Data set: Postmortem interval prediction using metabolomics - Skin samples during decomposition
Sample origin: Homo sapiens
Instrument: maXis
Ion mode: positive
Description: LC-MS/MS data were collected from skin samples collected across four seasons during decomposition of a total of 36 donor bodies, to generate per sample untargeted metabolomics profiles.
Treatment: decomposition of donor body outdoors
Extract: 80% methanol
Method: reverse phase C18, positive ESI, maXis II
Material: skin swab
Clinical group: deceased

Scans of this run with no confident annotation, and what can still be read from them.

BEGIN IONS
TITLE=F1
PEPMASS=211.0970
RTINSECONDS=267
105.0347 52 C7H5O+
105.0739 5
111.0835 9
133.0897 5
147.1180 9
149.0594 100 C9H9O2+
150.0619 20
169.0882 7
175.1042 11
177.1314 4
193.1225 43
END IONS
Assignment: [M+H]+ of C11H14O4; best candidate, uncertain: 2-(2-Hydroxyethoxy)ethyl benzoate, O=C(OCCOCCO)c1ccccc1. Likely class: Benzene and substituted derivatives. This scan alone may not settle the call. Confidence 0.50.
Ranked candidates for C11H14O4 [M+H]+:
- 0.50 2-(2-Hydroxyethoxy)ethyl benzoate, O=C(OCCOCCO)c1ccccc1
- 0.50 none of these

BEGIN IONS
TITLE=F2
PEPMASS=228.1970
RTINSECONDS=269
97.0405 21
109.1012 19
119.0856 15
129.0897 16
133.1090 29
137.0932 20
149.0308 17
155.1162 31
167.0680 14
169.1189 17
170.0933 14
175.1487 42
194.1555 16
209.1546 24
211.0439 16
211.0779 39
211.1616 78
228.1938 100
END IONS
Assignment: No confident match or formula.

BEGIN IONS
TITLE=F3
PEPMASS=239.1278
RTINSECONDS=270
98.9828 9
105.0341 26 C7H5O+
117.0922 15 C6H13O2+
123.0472 5
163.0745 100 C10H11O2+
164.0811 18
165.0860 7
178.1203 5
179.1050 4 C11H15O2+
181.0805 6
END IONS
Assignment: Likely formula C13H18O4 ([M+H]+, ion C13H19O4+). Likely class: Benzene and substituted derivatives. This scan alone may not settle the call. Confidence 0.93.
Ranked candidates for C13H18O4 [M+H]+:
- 0.17 1-(2-hydroxypropoxy)propan-2-yl benzoate, CC(O)COCC(C)OC(=O)c1ccccc1
- 0.08 1-(1-hydroxypropan-2-yloxy)propan-2-yl benzoate, CC(CO)OCC(C)OC(=O)c1ccccc1
- 0.08 2-(2-hydroxypropoxy)propyl benzoate, CC(O)COC(C)COC(=O)c1ccccc1
- 0.05 3-(3-hydroxypropoxy)propyl benzoate, O=C(OCCCOCCCO)c1ccccc1
- 0.04 2-(1-hydroxypropan-2-yloxy)propyl benzoate, CC(CO)OC(C)COC(=O)c1ccccc1
- 0.58 none of these
